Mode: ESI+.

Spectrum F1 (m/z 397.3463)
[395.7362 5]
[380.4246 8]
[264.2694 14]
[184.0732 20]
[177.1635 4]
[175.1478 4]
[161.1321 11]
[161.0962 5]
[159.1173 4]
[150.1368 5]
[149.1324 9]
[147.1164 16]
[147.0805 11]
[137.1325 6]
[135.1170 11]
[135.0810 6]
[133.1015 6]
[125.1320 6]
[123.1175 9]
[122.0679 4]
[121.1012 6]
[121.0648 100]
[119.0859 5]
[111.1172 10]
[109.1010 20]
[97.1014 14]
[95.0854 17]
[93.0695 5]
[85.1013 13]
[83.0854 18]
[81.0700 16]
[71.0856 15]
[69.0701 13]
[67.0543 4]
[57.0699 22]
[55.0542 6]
Likely formula C28H44O ([M+H]+, ion C28H45O+). (p = 0.71). Eluted at 403 s. Collision energy 30.
Annotated peaks: 55.0542 = C4H7+ | 57.0699 = C4H9+ | 67.0543 = C5H7+ | 69.0701 = C5H9+ | 71.0856 = C5H11+ | 81.0700 = C6H9+ | 83.0854 = C6H11+ | 85.1013 = C6H13+ | 93.0695 = C7H9+ | 95.0854 = C7H11+ | 97.1014 = C7H13+ | 109.1010 = C8H13+ | 111.1172 = C8H15+ | 119.0859 = C9H11+ | 121.0648 = C8H9O+ | 121.1012 = C9H13+ | 123.1175 = C9H15+ | 125.1320 = C9H17+ | 133.1015 = C10H13+ | 135.0810 = C9H11O+ | 135.1170 = C10H15+ | 137.1325 = C10H17+ | 147.0805 = C10H11O+ | 147.1164 = C11H15+ | 149.1324 = C11H17+ | 159.1173 = C12H15+ | 161.0962 = C11H13O+ | 161.1321 = C12H17+ | 175.1478 = C13H19+ | 177.1635 = C13H21+
Possible structures for C28H44O [M+H]+ (probability): CC(C)C(C)CCC(C)C1CCC2C3CCC4=CC(=O)C=CC4(C)C3CCC12C (in silico) (0.10) | CCC(CCC(C)C1CCC2C1CCC1C2CCC2=CC(=O)C=CC21C)C(C)C (0.06) | something else (0.84)

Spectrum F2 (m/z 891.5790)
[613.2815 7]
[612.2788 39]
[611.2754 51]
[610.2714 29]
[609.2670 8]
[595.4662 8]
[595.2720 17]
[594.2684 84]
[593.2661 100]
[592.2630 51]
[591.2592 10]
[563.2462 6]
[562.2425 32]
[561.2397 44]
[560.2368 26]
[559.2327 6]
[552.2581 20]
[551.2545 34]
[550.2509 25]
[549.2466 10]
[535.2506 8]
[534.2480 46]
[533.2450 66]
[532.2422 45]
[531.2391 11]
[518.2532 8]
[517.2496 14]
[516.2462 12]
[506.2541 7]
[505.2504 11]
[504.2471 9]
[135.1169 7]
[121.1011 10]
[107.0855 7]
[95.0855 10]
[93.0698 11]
Fragments with one fitting formula: 135.1169 C10H15+, 121.1011 C9H13+, 107.0855 C8H11+, 95.0855 C7H11+, 93.0698 C7H9+. No confident formula. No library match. Eluted at 406 s. Collision energy 30.

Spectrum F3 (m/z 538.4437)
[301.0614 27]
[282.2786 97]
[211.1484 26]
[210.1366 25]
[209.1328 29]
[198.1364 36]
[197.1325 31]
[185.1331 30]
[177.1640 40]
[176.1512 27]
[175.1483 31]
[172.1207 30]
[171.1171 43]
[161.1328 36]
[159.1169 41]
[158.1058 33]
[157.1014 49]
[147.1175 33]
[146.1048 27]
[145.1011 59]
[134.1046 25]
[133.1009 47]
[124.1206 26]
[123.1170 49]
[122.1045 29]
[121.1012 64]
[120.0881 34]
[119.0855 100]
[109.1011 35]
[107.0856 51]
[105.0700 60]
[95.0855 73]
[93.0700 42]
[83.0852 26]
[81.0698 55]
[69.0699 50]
Fragments with one fitting formula: 171.1171 C13H15+, 161.1328 C12H17+, 159.1169 C12H15+, 157.1014 C12H13+, 145.1011 C11H13+, 133.1009 C10H13+, 123.1170 C9H15+, 121.1012 C9H13+, 119.0855 C9H11+, 109.1011 C8H13+, 107.0856 C8H11+, 105.0700 C8H9+, 95.0855 C7H11+, 93.0700 C7H9+, 83.0852 C6H11+, 81.0698 C6H9+, 69.0699 C5H9+. No confident formula. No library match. Eluted at 415 s. Collision energy 30.

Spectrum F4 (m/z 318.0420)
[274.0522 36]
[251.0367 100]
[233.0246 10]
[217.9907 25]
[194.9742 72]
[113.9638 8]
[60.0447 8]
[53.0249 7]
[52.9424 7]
Neutral losses: CO2 to 274.0522. Fragments with one fitting formula: 60.0447 C2H6NO+. No confident formula. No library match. Eluted at 407 s. Collision energy 30.

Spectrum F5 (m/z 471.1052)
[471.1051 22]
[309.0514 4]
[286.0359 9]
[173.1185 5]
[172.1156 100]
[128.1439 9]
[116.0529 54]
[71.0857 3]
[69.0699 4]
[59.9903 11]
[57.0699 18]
Likely aluminium adduct ion: AlC17H25O12Na+. (p = 0.61). Eluted at 411 s. Collision energy 30.

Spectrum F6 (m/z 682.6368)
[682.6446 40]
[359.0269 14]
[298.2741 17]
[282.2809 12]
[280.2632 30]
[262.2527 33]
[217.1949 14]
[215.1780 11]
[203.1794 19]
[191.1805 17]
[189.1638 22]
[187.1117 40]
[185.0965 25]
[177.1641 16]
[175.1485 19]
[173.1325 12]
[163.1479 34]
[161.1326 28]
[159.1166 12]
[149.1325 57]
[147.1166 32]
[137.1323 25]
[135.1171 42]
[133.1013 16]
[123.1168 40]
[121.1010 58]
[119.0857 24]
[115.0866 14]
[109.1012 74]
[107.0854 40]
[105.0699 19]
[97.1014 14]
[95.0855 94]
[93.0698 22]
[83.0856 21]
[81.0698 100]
Candidate ion formulas, none certain: C42H84NO5+ (score 0.82, explains 100%). Under C42H84NO5+: peaks explained: 298.2741 C18H36NO2+, 280.2632 C18H34NO+, 262.2527 C18H32N+, 217.1949 C16H25+, 203.1794 C15H23+, 191.1805 C14H23+, 189.1638 C14H21+, 187.1117 C13H15O+, 185.0965 C13H13O+, 177.1641 C13H21+, 175.1485 C13H19+, 173.1325 C13H17+, 163.1479 C12H19+, 161.1326 C12H17+, 159.1166 C12H15+, 149.1325 C11H17+, 147.1166 C11H15+, 137.1323 C10H17+, 135.1171 C10H15+, 133.1013 C10H13+, 123.1168 C9H15+, 121.1010 C9H13+, 119.0857 C9H11+, 109.1012 C8H13+, 107.0854 C8H11+, 105.0699 C8H9+, 97.1014 C7H13+, 95.0855 C7H11+, 93.0698 C7H9+, 83.0856 C6H11+, 81.0698 C6H9+. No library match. Eluted at 421 s. Collision energy 30.

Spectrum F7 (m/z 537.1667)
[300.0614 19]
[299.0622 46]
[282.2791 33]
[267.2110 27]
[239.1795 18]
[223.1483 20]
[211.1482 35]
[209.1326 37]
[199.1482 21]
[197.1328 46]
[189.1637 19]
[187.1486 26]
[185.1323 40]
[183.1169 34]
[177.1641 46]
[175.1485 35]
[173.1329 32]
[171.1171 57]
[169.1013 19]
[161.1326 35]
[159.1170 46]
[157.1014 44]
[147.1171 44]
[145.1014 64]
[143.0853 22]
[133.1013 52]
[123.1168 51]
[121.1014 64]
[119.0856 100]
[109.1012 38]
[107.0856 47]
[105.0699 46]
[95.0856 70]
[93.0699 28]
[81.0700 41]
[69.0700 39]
Fragments with one fitting formula: 173.1329 C13H17+, 171.1171 C13H15+, 169.1013 C13H13+, 161.1326 C12H17+, 159.1170 C12H15+, 157.1014 C12H13+, 147.1171 C11H15+, 145.1014 C11H13+, 143.0853 C11H11+, 133.1013 C10H13+, 123.1168 C9H15+, 121.1014 C9H13+, 119.0856 C9H11+, 109.1012 C8H13+, 107.0856 C8H11+, 105.0699 C8H9+, 95.0856 C7H11+, 93.0699 C7H9+, 81.0700 C6H9+, 69.0700 C5H9+. No confident formula. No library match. The spectrum may be mixed. Eluted at 401 s. Collision energy 30.

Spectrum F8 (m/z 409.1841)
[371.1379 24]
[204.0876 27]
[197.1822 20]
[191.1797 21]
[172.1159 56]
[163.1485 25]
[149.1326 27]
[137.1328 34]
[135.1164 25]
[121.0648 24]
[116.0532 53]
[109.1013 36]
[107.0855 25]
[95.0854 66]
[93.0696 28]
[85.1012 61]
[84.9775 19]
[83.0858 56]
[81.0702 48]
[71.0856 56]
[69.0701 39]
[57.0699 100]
Fragments with one fitting formula: 163.1485 C12H19+, 149.1326 C11H17+, 137.1328 C10H17+, 135.1164 C10H15+, 121.0648 C8H9O+, 109.1013 C8H13+, 107.0855 C8H11+, 95.0854 C7H11+, 93.0696 C7H9+, 85.1012 C6H13+, 83.0858 C6H11+, 81.0702 C6H9+, 71.0856 C5H11+, 69.0701 C5H9+, 57.0699 C4H9+. No confident formula. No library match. Eluted at 411 s. Collision energy 30.

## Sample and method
Acquired on: Thermo Orbitrap Exploris 120
Run details: method: positive ion mode; treatment: thermophilic isolate inoculated, 55 C for 48 hours; material: sterilized milk culture; strain: isolate ER1; group: thermophile; chromatography: Reversed phase; ACQUITY UPLC HSS T3 (150 x 2.1mm,1.8um)
Study: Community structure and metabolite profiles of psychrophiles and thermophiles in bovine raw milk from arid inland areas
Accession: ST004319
